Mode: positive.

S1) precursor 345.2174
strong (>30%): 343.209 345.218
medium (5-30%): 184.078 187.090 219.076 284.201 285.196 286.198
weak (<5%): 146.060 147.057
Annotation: Best ion formula, uncertain: C20H29N2O3+. A better scan would help confirm this. Observed at 4.8 min.

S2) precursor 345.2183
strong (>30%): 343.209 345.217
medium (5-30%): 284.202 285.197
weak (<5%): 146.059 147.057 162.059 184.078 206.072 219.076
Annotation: Best ion formula, uncertain: C20H29N2O3+. A better scan would help confirm this. Some main peaks are unassigned, so the spectrum may be mixed. Observed at 4.8 min.

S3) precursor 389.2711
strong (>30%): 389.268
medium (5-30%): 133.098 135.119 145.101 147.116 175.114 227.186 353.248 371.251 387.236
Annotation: Best ion formula, uncertain: C24H37O4+. A better scan would help confirm this. Observed at 4.8 min.

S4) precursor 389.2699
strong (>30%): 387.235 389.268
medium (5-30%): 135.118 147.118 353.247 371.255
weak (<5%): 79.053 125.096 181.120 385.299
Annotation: Best ion formula, uncertain: C24H37O4+. Some main peaks are unassigned, so the spectrum may be mixed. Observed at 4.8 min.

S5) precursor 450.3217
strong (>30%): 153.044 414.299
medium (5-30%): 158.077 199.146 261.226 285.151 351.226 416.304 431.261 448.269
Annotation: [M+H]+ of C26H43NO5; best candidate, uncertain: glycodeoxycholic acid, CC(CCC(=O)NCC(=O)O)C1CCC2C3CCC4CC(O)CCC4(C)C3CC(O)C12C. Some main peaks are unassigned, so the spectrum may be mixed. Observed at 4.8 min.

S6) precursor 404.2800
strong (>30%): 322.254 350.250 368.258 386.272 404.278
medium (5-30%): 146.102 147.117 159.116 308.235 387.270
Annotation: C24H38NO4+; most likely C24H37NO4 as [M+H]+. No structure assigned. Observed at 4.8 min.
Ranked candidates for C24H37NO4 [M+H]+: CC(CCC(=O)O)C1CCC2C3CCC4CC(=O)CCC4(C)C3CC(=O)NC12C: 22%; Flavichalasine B, CC1=CC2C3C(CC(=O)C24C(=O)NC(CC(C)C)C4C1C)CC(O)CCC3(C)O: 6%; CC(CCC(=O)O)C1CCC2C3CC(O)C4CC(O)CCC45C=NC35CCC12C: 3%; none of these: 69%
Fragment ions: 404.278: C24H38NO4+ (precursor); 368.258: C24H34NO2+ (loss of 2 H2O); 350.250: C24H32NO+ (loss of 3 H2O); 322.254: C23H32N+ (loss of CH6O4); 308.235: C19H32O3+•; 159.116: C12H15+; 147.117: C11H15+

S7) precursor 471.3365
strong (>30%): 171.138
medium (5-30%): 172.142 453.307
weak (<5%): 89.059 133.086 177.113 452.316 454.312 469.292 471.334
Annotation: Ranked ion formulas (unconfirmed): C24H47N4O3S+ (score 0.23, explains 65%). Small ions: 171.138 C10H19O2+. Observed at 4.9 min.

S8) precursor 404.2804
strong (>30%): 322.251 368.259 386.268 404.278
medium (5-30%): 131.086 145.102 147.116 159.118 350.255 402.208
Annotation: C24H38NO4+; most likely C24H37NO4 as [M+H]+. No structure assigned. Observed at 4.9 min.

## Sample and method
Organism or sample type: Homo sapiens
Instrument: maXis
Study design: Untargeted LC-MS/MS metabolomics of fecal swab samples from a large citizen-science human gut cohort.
Clinical group: healthy
Material: feces
Extract: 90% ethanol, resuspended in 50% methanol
Study: AmericanGut3K dataset
Keywords: Fecal
